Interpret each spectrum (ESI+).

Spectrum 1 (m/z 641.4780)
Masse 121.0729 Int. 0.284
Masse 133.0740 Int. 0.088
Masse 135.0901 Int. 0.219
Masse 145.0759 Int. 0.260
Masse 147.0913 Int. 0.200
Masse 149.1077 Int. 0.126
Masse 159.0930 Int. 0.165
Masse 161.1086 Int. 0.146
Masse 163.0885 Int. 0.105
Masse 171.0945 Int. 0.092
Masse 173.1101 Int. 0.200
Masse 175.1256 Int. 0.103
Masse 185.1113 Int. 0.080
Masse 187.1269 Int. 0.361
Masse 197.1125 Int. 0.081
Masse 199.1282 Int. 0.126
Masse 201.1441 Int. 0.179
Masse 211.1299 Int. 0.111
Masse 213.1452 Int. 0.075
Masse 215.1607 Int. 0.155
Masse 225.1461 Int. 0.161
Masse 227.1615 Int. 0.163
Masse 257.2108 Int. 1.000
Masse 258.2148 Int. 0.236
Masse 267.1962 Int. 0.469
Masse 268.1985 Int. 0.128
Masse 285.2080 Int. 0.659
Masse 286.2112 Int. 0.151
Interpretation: Low-mass fragments fit 149.1077 C9H13N2+, 147.0913 C9H11N2+, 145.0759 C9H9N2+. Formula: undetermined. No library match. Eluted at 260 s.

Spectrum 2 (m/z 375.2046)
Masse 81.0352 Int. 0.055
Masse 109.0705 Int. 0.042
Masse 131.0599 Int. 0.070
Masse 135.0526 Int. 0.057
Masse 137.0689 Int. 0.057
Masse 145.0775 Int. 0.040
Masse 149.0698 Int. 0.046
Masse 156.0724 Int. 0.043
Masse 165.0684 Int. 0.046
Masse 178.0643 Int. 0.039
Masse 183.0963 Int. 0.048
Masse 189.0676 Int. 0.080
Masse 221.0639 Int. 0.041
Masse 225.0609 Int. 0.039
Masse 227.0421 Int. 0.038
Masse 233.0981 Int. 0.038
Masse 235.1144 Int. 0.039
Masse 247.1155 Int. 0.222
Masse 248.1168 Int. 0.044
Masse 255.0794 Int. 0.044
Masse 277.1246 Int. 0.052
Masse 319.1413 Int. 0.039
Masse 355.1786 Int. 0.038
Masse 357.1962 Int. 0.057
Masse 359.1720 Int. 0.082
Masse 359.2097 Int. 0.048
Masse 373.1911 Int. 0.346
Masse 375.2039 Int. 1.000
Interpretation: Losses from the precursor: C4H8 to 319.1413. Low-mass fragments fit 131.0599 C8H7N2+. Formula: undetermined. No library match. Eluted at 58 s.

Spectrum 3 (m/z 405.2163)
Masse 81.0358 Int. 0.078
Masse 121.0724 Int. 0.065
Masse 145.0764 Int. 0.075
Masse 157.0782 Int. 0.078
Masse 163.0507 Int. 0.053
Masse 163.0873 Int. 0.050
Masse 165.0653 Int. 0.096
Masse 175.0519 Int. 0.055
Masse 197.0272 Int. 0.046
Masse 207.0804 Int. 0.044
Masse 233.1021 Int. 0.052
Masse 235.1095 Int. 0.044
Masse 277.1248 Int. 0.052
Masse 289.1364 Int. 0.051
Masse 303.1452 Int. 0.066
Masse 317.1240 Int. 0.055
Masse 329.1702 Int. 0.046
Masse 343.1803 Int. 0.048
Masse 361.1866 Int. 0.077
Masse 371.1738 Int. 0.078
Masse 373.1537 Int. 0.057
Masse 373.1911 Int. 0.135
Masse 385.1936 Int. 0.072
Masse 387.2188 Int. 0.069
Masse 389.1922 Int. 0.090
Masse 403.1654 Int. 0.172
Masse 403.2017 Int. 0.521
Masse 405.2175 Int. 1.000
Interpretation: Low-mass fragments fit 145.0764 C9H9N2+. Formula: undetermined. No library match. Eluted at 183 s.

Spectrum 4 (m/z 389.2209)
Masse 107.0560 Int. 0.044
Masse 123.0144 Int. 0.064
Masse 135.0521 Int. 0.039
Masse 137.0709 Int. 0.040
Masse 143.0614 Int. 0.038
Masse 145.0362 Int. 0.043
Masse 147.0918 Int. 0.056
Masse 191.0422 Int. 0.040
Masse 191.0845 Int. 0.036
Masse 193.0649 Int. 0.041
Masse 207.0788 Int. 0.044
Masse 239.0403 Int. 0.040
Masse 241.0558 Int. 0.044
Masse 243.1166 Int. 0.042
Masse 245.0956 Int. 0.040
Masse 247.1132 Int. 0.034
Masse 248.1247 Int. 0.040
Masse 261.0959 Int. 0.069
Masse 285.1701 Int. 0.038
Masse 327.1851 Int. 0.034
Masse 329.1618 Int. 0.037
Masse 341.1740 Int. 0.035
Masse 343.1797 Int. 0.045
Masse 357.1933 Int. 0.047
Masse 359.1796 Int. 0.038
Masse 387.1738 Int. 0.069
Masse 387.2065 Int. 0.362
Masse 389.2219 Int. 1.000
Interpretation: Losses from the precursor: CH4O to 357.1933. Low-mass fragments fit 147.0918 C9H11N2+, 137.0709 C7H9N2O+. Formula: undetermined. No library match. Eluted at 246 s.

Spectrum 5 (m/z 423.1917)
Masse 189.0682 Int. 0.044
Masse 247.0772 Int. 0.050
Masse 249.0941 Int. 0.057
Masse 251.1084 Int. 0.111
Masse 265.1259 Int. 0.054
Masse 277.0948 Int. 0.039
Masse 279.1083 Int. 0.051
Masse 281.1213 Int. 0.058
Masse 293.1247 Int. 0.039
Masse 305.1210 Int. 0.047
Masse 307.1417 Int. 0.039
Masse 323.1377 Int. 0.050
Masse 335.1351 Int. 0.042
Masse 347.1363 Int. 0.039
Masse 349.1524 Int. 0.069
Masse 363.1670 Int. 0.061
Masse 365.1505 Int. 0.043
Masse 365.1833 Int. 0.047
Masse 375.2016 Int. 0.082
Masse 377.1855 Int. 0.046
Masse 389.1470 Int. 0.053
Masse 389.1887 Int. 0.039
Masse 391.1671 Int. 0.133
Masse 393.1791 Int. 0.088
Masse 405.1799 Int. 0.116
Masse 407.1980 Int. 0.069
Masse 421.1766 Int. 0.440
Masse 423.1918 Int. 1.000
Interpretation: Losses from the precursor: H2O to 405.1799, CH2O2 to 377.1855. Best ion formula, uncertain: C24H27N2O5+. Eluted at 33 s.

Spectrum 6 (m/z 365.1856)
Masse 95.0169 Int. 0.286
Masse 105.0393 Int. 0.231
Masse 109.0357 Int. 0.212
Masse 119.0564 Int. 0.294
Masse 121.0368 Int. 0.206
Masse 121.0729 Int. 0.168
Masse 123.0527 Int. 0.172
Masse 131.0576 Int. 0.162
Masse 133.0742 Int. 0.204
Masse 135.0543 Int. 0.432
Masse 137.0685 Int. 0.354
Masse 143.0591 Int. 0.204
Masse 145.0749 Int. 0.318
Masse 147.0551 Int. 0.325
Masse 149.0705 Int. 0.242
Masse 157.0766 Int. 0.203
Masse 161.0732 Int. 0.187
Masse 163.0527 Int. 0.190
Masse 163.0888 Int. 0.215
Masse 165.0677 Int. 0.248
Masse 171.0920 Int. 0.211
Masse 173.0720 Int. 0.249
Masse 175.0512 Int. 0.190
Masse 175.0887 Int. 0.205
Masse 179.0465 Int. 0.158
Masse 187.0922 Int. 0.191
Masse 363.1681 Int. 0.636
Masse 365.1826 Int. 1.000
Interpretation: Low-mass fragments fit 171.0920 C11H11N2+, 157.0766 C10H9N2+, 149.0705 C8H9N2O+. Formula: undetermined. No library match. Eluted at 43 s.

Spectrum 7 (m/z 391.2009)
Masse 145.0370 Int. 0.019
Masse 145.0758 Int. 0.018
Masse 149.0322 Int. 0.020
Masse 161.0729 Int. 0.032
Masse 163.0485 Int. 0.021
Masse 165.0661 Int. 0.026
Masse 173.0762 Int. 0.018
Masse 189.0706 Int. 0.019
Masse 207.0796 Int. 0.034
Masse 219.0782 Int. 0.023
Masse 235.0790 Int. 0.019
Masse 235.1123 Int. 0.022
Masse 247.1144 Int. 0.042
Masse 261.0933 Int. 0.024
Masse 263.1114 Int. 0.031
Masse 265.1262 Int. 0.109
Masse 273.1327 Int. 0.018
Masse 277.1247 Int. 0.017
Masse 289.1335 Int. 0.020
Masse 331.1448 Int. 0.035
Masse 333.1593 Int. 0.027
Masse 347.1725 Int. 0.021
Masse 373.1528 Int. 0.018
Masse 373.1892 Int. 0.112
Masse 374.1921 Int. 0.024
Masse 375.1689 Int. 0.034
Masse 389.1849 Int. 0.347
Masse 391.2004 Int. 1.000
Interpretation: Losses from the precursor: H2O to 373.1892. Best ion formula, uncertain: C24H27N2O3+. Eluted at 61 s.

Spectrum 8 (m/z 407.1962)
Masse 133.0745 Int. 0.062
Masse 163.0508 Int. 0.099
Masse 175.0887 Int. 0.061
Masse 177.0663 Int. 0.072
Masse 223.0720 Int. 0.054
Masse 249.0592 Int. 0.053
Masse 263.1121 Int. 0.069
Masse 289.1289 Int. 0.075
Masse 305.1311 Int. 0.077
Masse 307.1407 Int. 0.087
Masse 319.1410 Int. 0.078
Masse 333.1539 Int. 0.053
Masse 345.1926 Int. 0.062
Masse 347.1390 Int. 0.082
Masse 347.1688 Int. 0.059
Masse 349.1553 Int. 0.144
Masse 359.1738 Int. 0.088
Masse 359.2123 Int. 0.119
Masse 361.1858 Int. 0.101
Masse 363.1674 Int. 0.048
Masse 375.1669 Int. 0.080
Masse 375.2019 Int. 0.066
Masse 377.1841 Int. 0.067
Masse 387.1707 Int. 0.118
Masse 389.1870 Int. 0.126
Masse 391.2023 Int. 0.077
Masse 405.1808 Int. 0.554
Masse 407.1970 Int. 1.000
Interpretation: Losses from the precursor: CH2O to 377.1841. Formula candidates: C24H27N2O4+ (56% of fragment height). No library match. Eluted at 80 s.

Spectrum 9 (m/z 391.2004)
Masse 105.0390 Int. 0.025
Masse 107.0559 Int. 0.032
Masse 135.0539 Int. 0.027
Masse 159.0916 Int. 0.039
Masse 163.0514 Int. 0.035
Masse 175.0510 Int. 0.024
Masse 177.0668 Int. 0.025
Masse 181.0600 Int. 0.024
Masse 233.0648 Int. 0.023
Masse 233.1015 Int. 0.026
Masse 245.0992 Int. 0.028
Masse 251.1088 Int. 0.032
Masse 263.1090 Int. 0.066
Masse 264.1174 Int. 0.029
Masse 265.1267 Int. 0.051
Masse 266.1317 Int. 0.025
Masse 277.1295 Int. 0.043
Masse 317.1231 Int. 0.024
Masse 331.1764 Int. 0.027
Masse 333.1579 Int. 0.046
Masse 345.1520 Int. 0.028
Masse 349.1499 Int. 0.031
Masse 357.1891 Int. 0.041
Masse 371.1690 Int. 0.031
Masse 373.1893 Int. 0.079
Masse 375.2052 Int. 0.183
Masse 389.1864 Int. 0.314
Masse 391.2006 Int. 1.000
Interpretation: Losses from the precursor: H2O to 373.1893. Low-mass fragments fit 159.0916 C10H11N2+. Formula: undetermined. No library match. Eluted at 37 s.

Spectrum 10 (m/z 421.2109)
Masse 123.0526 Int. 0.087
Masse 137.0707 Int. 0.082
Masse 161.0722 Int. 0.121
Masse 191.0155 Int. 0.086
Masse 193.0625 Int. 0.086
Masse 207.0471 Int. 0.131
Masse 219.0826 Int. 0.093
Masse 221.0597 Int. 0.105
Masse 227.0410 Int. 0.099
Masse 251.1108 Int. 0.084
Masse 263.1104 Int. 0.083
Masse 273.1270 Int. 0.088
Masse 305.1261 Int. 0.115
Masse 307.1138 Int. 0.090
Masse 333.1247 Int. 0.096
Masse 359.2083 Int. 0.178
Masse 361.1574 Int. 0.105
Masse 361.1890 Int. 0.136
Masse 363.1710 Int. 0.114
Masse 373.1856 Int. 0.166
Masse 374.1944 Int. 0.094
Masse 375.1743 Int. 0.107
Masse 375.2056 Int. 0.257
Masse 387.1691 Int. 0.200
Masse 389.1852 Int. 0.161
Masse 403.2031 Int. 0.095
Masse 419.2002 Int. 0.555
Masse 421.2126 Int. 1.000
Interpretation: Losses from the precursor: CH2O2 to 375.2056, C2H4O2 to 361.1890. Low-mass fragments fit 137.0707 C7H9N2O+. Formula: undetermined. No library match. Eluted at 148 s.

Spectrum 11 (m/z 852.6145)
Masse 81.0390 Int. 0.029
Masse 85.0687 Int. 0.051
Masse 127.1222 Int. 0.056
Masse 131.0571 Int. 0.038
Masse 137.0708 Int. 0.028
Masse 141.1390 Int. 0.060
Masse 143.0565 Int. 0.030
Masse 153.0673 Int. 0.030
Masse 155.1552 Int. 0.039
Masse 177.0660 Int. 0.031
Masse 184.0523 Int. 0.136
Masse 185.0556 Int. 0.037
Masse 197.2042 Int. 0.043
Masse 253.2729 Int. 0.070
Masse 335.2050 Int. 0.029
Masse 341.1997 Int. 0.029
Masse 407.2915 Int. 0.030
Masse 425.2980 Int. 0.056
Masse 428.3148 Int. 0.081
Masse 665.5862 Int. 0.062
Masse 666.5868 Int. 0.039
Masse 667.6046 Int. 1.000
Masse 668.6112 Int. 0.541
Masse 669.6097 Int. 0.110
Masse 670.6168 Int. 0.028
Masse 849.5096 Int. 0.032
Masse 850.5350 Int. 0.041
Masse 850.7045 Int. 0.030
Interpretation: Best ion formula, uncertain: C48H87NO9P+. (p = 0.52). Eluted at 428 s.

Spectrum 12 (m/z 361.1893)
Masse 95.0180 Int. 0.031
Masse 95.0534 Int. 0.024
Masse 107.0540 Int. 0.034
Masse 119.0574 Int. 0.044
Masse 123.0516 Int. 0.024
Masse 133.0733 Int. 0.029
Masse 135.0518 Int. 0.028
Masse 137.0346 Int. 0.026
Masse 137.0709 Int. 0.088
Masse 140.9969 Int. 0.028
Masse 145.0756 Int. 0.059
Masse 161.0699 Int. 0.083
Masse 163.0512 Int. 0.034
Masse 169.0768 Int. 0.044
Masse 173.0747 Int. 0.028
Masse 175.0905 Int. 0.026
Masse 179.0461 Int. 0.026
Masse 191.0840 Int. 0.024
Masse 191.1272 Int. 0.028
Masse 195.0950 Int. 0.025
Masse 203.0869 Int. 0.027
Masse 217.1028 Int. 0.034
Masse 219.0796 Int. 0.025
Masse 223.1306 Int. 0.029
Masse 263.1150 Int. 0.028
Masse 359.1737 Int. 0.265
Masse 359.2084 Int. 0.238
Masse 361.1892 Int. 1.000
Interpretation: Low-mass fragments fit 145.0756 C9H9N2+, 137.0709 C7H9N2O+. Formula: undetermined. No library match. Eluted at 182 s.

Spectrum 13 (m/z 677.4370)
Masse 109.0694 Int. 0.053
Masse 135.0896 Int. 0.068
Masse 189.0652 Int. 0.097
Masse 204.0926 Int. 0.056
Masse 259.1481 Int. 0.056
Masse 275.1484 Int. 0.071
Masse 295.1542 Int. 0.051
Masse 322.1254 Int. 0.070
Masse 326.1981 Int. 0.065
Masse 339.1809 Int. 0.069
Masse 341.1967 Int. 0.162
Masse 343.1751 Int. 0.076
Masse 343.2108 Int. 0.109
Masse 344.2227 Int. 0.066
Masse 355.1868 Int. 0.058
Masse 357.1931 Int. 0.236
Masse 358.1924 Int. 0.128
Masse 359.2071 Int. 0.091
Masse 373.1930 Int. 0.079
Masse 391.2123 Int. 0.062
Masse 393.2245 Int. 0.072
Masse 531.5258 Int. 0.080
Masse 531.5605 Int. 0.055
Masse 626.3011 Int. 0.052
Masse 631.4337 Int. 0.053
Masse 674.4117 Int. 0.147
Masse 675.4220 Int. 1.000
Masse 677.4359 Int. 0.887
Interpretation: Formula candidates: C37H61N2O9+ (88% of fragment height). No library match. Eluted at 440 s.

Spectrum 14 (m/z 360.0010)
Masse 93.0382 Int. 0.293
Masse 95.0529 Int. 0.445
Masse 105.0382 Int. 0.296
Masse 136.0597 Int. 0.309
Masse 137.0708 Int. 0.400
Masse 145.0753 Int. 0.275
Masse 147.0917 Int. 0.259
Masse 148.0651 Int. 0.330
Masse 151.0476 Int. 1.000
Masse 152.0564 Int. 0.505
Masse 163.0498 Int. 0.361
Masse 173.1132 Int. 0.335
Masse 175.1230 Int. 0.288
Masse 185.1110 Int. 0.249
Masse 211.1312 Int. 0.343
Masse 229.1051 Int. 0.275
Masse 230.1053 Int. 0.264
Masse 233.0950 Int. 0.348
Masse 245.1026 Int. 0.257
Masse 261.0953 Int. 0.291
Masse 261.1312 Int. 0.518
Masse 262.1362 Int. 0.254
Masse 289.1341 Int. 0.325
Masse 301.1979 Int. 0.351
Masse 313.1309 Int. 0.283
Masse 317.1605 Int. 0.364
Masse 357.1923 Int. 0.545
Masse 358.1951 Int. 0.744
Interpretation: Low-mass fragments fit 147.0917 C9H11N2+, 137.0708 C7H9N2O+. Formula: undetermined. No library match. Eluted at 143 s.

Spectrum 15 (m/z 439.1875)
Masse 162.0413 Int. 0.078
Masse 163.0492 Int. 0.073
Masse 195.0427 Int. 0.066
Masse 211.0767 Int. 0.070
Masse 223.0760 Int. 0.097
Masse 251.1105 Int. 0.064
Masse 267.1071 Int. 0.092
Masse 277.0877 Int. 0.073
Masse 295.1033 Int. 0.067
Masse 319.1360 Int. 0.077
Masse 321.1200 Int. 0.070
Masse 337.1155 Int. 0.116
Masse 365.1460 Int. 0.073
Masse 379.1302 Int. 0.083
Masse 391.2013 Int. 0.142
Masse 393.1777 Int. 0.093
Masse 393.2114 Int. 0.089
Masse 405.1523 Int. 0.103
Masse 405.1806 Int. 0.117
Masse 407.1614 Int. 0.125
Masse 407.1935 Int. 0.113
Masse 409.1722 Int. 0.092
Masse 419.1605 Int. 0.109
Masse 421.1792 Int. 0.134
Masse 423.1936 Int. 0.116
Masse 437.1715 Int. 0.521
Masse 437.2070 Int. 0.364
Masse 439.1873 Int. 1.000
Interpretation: Losses from the precursor: CH4O to 407.1614. Best ion formula, uncertain: C24H27N2O6+. Eluted at 24 s.

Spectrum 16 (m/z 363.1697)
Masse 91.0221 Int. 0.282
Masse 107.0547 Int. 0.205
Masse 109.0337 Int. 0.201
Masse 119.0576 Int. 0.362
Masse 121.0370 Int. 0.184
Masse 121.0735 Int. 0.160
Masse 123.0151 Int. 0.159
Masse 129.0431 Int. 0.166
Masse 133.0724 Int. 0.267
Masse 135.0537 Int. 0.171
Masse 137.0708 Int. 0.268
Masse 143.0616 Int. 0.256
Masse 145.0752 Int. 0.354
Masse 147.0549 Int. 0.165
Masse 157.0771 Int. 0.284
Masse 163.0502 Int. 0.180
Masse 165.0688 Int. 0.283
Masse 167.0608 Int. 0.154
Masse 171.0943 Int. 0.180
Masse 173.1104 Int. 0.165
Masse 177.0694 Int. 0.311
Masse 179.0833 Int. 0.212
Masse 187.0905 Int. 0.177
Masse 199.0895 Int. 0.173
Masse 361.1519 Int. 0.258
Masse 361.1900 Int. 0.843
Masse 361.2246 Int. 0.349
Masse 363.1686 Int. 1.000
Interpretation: Low-mass fragments fit 167.0608 C11H7N2+, 147.0549 C8H7N2O+, 137.0708 C7H9N2O+. Formula: undetermined. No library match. Eluted at 52 s.

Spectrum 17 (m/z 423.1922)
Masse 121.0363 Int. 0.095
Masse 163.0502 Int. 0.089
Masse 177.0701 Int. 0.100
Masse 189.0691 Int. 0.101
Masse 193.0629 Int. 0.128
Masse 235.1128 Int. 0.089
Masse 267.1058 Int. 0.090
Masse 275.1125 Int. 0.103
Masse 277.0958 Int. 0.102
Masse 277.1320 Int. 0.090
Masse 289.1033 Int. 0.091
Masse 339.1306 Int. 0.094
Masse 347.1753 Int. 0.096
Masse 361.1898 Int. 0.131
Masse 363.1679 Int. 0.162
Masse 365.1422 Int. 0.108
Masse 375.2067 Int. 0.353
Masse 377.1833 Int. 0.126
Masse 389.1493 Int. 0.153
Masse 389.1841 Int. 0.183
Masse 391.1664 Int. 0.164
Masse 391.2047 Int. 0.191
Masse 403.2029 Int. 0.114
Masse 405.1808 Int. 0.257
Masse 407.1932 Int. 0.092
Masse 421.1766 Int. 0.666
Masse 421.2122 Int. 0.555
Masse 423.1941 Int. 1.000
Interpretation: Losses from the precursor: H2O to 405.1808, CH4O to 391.1664. Formula: undetermined. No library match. Eluted at 62 s.

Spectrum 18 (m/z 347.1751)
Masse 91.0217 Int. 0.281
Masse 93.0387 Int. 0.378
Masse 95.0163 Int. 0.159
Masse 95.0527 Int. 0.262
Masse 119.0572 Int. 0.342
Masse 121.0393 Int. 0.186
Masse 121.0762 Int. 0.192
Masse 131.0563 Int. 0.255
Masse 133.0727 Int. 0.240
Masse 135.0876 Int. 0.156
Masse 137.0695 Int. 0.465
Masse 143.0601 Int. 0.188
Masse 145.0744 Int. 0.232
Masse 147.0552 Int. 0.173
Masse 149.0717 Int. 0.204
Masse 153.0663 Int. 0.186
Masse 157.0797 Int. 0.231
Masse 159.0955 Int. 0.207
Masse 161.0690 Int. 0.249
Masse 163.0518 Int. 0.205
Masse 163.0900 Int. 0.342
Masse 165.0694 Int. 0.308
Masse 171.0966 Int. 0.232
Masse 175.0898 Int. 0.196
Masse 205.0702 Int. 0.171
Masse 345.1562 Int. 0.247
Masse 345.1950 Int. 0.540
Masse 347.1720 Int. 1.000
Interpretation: Low-mass fragments fit 153.0663 C7H9N2O2+, 143.0601 C9H7N2+, 121.0762 C7H9N2+. Formula: undetermined. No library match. Eluted at 186 s.

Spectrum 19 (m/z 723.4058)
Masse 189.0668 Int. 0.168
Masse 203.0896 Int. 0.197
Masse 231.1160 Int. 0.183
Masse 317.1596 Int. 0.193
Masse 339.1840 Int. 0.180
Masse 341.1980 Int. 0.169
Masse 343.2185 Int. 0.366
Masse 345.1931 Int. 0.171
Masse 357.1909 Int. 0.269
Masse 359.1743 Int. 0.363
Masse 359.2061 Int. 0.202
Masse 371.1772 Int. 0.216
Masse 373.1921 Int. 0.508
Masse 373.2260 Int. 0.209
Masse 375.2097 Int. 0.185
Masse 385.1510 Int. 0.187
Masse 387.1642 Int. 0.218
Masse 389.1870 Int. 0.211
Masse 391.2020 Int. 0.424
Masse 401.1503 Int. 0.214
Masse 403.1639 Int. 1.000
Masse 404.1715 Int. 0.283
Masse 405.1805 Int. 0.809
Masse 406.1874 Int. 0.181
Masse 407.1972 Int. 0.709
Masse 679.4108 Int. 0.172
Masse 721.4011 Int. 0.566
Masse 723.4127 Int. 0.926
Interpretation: Formula candidates: C41H59N2O7S+ (94% of fragment height). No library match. Eluted at 332 s.

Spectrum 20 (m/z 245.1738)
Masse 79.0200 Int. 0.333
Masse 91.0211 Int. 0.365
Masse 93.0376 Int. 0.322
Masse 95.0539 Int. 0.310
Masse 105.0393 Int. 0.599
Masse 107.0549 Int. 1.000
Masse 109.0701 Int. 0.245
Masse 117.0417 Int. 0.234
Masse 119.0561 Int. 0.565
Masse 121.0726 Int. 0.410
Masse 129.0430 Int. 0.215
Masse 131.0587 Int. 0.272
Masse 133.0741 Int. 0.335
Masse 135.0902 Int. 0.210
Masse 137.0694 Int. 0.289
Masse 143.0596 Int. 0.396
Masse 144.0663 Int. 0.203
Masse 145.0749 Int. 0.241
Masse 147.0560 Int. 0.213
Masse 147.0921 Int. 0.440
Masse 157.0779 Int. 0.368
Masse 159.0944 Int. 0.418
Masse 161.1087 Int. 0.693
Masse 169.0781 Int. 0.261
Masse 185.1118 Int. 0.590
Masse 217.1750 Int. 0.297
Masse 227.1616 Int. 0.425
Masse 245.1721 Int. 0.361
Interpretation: Losses from the precursor: H2O to 227.1616. Formula: undetermined. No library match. Eluted at 387 s.

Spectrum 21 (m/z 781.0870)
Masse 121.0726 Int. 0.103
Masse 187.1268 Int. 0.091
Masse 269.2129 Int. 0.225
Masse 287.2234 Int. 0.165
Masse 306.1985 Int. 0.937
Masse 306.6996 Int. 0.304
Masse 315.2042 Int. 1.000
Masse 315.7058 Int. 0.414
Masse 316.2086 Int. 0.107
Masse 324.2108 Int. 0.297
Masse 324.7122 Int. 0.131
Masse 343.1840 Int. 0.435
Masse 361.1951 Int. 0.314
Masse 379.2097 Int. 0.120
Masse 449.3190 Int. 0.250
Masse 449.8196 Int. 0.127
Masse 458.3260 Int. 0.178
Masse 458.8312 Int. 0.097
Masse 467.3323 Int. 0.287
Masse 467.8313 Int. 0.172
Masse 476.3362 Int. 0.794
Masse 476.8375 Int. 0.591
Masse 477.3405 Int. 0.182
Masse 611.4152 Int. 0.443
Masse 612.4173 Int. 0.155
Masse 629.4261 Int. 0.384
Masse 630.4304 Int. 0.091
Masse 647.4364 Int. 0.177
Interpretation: Formula: undetermined. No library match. Eluted at 361 s.

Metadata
Organism or sample type: Sarcophyton glaucum
Acquired on: maXis
Extract: dichloromethane-methanol (1:1)
Method: C18 reverse phase, ESI positive, maXis
Setting: marine, 5-30 m depth
Material: soft coral, dried
Data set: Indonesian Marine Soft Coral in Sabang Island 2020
Keywords: Diterpenoid, Cembrane, Sabang Island
